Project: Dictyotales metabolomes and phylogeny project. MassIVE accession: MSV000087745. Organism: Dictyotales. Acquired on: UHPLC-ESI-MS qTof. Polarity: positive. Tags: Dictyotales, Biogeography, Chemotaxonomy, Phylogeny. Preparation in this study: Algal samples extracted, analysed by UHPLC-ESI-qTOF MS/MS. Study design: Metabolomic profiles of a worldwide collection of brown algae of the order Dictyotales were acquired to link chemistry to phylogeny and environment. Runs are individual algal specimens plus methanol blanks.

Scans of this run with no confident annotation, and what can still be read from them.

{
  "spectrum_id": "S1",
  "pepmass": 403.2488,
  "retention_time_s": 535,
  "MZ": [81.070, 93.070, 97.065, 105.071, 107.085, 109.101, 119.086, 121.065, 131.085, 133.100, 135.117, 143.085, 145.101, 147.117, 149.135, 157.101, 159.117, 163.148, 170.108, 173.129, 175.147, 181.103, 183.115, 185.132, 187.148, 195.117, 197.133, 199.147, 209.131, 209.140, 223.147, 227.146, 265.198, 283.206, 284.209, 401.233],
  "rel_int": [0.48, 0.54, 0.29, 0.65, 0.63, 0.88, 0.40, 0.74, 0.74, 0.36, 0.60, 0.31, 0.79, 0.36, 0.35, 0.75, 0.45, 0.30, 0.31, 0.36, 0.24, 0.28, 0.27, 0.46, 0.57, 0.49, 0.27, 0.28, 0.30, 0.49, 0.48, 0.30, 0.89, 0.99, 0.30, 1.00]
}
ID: Ion C24H35O5+, likely [M+H]+ of C24H34O5; structure open. Estimated probability 0.82.
Peaks: 81.070 = C6H9+ | 93.070 = C7H9+ | 97.065 = C6H9O+ | 107.085 = C8H11+ | 109.101 = C8H13+ | 119.086 = C9H11+ | 121.065 = C8H9O+ | 131.085 = C10H11+ | 133.100 = C10H13+ | 135.117 = C10H15+ | 143.085 = C11H11+ | 145.101 = C11H13+ | 147.117 = C11H15+ | 157.101 = C12H13+ | 159.117 = C12H15+ | 163.148 = C12H19+ | 170.108 = C13H14+• | 185.132 = C14H17+ | 187.148 = C14H19+ | 195.117 = C15H15+ | 197.133 = C15H17+ | 199.147 = C15H19+ | 283.206 = C20H27O+

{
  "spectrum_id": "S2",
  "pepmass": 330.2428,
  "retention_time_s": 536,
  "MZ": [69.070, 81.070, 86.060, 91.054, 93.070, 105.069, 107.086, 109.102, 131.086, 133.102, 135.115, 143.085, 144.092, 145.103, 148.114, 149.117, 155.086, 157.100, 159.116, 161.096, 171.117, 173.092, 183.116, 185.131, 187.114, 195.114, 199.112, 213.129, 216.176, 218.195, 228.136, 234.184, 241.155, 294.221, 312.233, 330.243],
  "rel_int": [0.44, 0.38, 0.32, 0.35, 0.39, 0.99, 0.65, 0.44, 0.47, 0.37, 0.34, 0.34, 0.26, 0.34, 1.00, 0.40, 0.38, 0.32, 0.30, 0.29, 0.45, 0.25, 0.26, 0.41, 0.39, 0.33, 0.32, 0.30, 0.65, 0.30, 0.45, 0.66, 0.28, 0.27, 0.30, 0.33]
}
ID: Ion formula probably C21H32NO2+. A better scan would help confirm this.

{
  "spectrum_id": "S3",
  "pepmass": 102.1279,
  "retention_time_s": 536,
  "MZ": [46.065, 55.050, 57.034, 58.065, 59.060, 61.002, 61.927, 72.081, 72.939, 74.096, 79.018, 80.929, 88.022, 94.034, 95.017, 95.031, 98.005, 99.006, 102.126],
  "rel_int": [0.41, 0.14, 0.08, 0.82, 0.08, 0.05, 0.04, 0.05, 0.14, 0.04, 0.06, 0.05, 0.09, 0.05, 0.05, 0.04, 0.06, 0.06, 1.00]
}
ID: Losses from the precursor: C4H8 to 46.065. Fragments with one fitting formula: 74.096 C4H12N+, 72.081 C4H10N+, 58.065 C3H8N+, 46.065 C2H8N+. Candidate ion formulas, none certain: C6H16N+, score 0.23. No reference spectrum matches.

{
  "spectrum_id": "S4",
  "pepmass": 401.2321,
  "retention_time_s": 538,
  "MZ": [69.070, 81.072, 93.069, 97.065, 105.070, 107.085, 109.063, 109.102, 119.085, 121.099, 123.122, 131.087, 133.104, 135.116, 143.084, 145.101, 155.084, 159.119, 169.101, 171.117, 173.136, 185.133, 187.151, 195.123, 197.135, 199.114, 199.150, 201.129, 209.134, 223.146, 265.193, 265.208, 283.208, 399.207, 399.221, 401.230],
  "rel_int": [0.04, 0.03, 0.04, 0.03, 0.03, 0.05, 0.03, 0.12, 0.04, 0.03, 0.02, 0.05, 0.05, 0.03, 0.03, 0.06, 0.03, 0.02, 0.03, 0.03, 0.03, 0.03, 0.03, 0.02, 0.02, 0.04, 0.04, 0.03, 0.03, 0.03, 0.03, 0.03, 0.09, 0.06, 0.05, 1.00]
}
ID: Fragments with one fitting formula: 171.117 C13H15+, 169.101 C13H13+, 145.101 C11H13+, 135.116 C10H15+, 119.085 C9H11+, 109.102 C8H13+, 107.085 C8H11+, 105.070 C8H9+, 93.069 C7H9+, 69.070 C5H9+. No formula scored well. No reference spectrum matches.

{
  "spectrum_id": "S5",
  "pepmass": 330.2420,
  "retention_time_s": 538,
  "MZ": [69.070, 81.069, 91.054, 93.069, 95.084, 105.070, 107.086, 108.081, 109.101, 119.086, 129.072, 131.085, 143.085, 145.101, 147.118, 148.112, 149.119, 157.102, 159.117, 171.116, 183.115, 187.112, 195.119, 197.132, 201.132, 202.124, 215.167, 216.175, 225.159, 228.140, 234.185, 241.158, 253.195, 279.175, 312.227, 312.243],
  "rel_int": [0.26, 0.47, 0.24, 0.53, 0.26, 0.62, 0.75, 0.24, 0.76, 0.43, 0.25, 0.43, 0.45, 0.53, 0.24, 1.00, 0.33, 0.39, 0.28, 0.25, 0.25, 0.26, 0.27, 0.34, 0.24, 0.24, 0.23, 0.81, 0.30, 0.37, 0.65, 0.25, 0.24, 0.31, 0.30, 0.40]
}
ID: Ion formula probably C21H32NO2+. A better scan would help confirm this. Estimated probability 0.78.
Peaks: 69.070 = C5H9+ | 81.069 = C6H9+ | 91.054 = C7H7+ | 105.070 = C8H9+ | 107.086 = C8H11+ | 108.081 = C7H10N+ | 109.101 = C8H13+ | 119.086 = C9H11+ | 131.085 = C10H11+ | 143.085 = C11H11+ | 145.101 = C11H13+ | 147.118 = C11H15+ | 148.112 = C10H14N+ | 149.119 = C10H15N+• | 159.117 = C12H15+ | 171.116 = C13H15+ | 187.112 = C13H15O+ | 197.132 = C15H17+ | 215.167 = C15H21N+• | 216.175 = C15H22N+ | 234.185 = C15H24NO+ | 241.158 = C17H21O+ | 253.195 = C19H25+

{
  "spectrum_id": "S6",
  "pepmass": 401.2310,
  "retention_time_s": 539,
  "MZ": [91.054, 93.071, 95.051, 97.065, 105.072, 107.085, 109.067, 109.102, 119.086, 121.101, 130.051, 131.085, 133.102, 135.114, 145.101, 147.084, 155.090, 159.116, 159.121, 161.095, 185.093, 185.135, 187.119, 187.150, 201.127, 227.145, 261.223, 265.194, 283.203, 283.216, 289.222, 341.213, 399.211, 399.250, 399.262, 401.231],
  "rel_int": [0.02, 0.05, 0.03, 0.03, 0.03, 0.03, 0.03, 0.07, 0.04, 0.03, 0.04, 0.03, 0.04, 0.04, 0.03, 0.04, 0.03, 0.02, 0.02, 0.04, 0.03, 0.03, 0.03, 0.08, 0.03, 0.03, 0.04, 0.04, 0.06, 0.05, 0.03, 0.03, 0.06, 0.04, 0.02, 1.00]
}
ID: Ion formula probably C24H33O5+.

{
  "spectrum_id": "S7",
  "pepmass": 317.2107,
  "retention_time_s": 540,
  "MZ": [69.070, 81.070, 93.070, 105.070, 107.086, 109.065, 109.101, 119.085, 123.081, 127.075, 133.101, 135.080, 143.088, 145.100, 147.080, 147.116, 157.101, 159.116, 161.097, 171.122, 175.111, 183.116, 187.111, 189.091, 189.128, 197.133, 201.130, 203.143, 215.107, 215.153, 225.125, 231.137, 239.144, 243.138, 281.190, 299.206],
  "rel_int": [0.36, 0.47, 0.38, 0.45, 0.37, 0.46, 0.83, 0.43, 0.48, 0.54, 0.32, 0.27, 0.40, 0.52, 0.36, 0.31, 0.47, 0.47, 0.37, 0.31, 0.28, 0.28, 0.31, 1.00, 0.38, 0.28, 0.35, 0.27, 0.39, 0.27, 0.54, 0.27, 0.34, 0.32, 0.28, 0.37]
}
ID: Ion C20H29O3+, likely [M+H]+ of C20H28O3; structure open. Estimated probability 0.83.
Peaks: 69.070 = C5H9+ | 81.070 = C6H9+ | 93.070 = C7H9+ | 105.070 = C8H9+ | 107.086 = C8H11+ | 109.065 = C7H9O+ | 109.101 = C8H13+ | 119.085 = C9H11+ | 123.081 = C8H11O+ | 127.075 = C7H11O2+ | 133.101 = C10H13+ | 135.080 = C9H11O+ | 145.100 = C11H13+ | 147.080 = C10H11O+ | 157.101 = C12H13+ | 159.116 = C12H15+ | 161.097 = C11H13O+ | 175.111 = C12H15O+ | 183.116 = C14H15+ | 189.091 = C12H13O2+ | 189.128 = C13H17O+ | 197.133 = C15H17+ | 203.143 = C14H19O+ | 215.107 = C14H15O2+ | 231.137 = C15H19O2+ | 239.144 = C17H19O+ | 243.138 = C16H19O2+ | 281.190 = C20H25O+

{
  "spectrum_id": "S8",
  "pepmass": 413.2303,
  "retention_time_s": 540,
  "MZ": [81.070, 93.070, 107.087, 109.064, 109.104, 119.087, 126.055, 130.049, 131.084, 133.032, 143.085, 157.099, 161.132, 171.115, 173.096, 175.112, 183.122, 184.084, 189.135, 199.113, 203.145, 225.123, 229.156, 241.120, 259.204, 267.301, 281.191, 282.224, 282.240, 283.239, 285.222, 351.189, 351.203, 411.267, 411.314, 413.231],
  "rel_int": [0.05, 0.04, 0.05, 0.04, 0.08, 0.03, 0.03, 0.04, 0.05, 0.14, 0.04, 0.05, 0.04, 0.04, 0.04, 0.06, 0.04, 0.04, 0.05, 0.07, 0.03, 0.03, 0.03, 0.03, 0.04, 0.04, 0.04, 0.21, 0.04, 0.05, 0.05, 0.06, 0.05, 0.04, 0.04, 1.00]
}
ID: Ion formula probably C23H34NaO5+. Another ion of the same compound would help confirm this.

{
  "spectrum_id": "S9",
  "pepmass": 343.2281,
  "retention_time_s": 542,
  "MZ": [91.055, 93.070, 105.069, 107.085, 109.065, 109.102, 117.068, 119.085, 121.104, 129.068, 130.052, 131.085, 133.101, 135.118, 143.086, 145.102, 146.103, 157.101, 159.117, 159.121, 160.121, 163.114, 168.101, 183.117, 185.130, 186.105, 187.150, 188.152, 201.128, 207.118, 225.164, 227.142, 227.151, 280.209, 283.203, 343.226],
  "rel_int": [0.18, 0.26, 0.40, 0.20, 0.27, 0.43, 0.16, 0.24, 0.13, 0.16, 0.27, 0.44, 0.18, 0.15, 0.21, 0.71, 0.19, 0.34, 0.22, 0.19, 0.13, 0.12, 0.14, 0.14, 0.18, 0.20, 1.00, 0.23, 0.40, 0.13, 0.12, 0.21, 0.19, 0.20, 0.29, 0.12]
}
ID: Composition C22H31O3+; not identified further. Class: Prenol lipids. Estimated probability 1.00.
Peaks: 91.055 = C7H7+ | 93.070 = C7H9+ | 105.069 = C8H9+ | 107.085 = C8H11+ | 109.065 = C7H9O+ | 109.102 = C8H13+ | 119.085 = C9H11+ | 131.085 = C10H11+ | 133.101 = C10H13+ | 143.086 = C11H11+ | 145.102 = C11H13+ | 157.101 = C12H13+ | 159.117 = C12H15+ | 183.117 = C14H15+ | 201.128 = C14H17O+ | 225.164 = C17H21+ | 227.142 = C16H19O+ | 343.226 = C22H31O3+ (precursor)

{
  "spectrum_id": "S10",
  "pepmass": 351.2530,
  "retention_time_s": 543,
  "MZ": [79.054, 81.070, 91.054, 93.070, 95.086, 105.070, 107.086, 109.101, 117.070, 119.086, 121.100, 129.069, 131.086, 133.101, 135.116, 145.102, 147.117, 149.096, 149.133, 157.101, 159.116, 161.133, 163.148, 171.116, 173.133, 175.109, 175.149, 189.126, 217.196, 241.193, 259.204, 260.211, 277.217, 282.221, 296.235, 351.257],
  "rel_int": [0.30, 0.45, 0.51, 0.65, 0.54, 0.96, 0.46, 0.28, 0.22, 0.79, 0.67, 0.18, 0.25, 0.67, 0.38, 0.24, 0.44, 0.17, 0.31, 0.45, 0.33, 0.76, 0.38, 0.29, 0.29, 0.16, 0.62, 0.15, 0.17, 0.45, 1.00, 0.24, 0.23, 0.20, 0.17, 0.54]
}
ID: Fragments with one fitting formula: 173.133 C13H17+, 163.148 C12H19+, 161.133 C12H17+, 159.116 C12H15+, 149.133 C11H17+, 147.117 C11H15+, 145.102 C11H13+, 135.116 C10H15+, 133.101 C10H13+, 131.086 C10H11+, 129.069 C10H9+, 121.100 C9H13+, 119.086 C9H11+, 117.070 C9H9+, 109.101 C8H13+, 107.086 C8H11+, 105.070 C8H9+, 95.086 C7H11+, 93.070 C7H9+, 91.054 C7H7+, 81.070 C6H9+, 79.054 C6H7+. Candidate ion formulas, none certain: C22H31N4+, score 0.09. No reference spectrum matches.

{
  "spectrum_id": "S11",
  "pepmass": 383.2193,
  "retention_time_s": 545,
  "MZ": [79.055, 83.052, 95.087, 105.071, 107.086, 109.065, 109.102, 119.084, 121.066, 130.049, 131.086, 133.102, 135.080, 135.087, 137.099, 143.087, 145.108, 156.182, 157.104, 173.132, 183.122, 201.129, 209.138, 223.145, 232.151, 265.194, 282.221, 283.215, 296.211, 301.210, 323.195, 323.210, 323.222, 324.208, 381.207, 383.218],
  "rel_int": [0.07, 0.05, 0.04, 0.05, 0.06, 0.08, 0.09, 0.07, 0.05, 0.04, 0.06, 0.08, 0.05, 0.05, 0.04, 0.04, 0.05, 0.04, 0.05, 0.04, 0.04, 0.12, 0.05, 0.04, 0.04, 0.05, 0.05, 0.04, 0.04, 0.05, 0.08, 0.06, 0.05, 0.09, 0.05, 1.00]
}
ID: Ion formula probably C22H32NaO4+.

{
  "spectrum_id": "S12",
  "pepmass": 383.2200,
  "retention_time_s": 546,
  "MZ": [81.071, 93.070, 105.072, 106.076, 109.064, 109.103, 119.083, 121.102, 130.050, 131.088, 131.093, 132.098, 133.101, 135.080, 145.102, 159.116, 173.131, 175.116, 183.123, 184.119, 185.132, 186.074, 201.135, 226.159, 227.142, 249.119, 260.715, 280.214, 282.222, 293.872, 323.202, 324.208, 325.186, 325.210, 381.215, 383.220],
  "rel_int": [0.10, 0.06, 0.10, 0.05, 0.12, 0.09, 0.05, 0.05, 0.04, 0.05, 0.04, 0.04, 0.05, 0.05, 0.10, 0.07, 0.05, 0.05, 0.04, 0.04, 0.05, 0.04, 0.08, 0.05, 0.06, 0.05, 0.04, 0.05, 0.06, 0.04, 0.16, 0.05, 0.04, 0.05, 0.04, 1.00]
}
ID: Ion formula probably C24H31O4+.

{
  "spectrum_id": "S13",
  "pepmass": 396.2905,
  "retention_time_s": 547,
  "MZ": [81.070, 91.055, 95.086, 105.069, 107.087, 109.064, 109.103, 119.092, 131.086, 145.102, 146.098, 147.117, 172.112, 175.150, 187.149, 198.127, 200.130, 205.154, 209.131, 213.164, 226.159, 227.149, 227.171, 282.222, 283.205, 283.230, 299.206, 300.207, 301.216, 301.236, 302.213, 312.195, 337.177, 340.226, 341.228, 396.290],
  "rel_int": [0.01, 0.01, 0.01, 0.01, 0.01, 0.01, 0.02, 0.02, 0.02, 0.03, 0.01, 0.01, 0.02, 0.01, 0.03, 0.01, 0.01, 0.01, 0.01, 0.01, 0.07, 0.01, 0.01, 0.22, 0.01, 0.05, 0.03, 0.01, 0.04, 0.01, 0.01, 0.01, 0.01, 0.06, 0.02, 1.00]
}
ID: Ion formula probably C26H38NO2+. A better scan would help confirm this. Estimated probability 0.78.
Peaks: 81.070 = C6H9+ | 91.055 = C7H7+ | 95.086 = C7H11+ | 105.069 = C8H9+ | 109.064 = C7H9O+ | 131.086 = C10H11+ | 145.102 = C11H13+ | 147.117 = C11H15+ | 172.112 = C12H14N+ | 187.149 = C14H19+ | 198.127 = C14H16N+ | 213.164 = C16H21+ | 226.159 = C16H20N+ | 282.222 = C20H28N+ | 283.205 = C20H27O+ | 283.230 = C20H29N+• | 301.216 = C20H29O2+ | 302.213 = C19H28NO2+ | 312.195 = C20H26NO2+ | 340.226 = C22H30NO2+ | 396.290 = C26H38NO2+ (precursor)

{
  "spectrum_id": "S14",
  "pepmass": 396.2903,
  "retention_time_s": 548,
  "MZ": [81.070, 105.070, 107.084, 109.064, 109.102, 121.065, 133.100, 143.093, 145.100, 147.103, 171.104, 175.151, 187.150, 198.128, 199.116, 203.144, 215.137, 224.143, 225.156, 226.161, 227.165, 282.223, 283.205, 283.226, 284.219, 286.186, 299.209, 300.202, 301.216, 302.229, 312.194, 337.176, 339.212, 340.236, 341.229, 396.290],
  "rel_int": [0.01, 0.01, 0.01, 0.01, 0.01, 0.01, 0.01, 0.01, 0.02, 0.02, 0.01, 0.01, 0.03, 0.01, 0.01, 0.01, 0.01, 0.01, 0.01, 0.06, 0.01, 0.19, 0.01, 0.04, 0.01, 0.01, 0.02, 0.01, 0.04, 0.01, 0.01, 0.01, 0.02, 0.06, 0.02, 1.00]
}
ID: Ion formula probably C26H38NO2+. A better scan would help confirm this. Estimated probability 0.80.
Peaks: 81.070 = C6H9+ | 105.070 = C8H9+ | 109.064 = C7H9O+ | 109.102 = C8H13+ | 121.065 = C8H9O+ | 133.100 = C10H13+ | 198.128 = C14H16N+ | 203.144 = C14H19O+ | 224.143 = C16H18N+ | 282.223 = C20H28N+ | 283.205 = C20H27O+ | 301.216 = C20H29O2+ | 396.290 = C26H38NO2+ (precursor)

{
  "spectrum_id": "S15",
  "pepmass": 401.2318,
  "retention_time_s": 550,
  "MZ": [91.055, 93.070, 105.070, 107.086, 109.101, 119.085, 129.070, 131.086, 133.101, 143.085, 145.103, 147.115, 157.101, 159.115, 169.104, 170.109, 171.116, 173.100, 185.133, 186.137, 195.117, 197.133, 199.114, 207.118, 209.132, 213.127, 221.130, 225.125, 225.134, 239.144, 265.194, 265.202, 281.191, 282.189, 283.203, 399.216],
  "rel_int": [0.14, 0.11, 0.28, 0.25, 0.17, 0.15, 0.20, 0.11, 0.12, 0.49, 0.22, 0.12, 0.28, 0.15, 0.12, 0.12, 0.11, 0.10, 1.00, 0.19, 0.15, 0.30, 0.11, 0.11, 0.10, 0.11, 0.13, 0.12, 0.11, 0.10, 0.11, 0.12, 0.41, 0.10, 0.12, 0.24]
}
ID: Ion formula probably C24H33O5+. Estimated probability 0.75.
Peaks: 91.055 = C7H7+ | 93.070 = C7H9+ | 105.070 = C8H9+ | 107.086 = C8H11+ | 109.101 = C8H13+ | 119.085 = C9H11+ | 129.070 = C10H9+ | 131.086 = C10H11+ | 133.101 = C10H13+ | 143.085 = C11H11+ | 157.101 = C12H13+ | 170.109 = C13H14+• | 185.133 = C14H17+ | 195.117 = C15H15+ | 197.133 = C15H17+ | 207.118 = C16H15+ | 209.132 = C16H17+ | 213.127 = C15H17O+ | 239.144 = C17H19O+ | 265.194 = C20H25+ | 281.191 = C20H25O+

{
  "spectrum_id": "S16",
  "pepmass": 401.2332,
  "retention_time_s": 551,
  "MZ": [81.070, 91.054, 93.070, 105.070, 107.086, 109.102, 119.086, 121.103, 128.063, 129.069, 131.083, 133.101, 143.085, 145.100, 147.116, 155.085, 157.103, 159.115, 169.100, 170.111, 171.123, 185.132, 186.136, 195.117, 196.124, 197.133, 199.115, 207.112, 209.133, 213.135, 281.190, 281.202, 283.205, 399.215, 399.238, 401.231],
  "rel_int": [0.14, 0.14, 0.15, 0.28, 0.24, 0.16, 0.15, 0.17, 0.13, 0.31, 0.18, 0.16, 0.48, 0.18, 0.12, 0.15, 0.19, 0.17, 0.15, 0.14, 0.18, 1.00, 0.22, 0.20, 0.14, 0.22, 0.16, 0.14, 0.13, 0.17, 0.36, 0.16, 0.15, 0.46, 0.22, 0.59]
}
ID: Fragments with one fitting formula: 171.123 C7H15N4O+, 155.085 C12H11+, 147.116 C11H15+, 143.085 C11H11+, 133.101 C10H13+, 129.069 C10H9+, 119.086 C9H11+, 109.102 C8H13+, 107.086 C8H11+, 105.070 C8H9+, 93.070 C7H9+, 91.054 C7H7+, 81.070 C6H9+. No formula scored well. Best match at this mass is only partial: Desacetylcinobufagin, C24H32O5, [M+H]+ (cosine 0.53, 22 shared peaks).
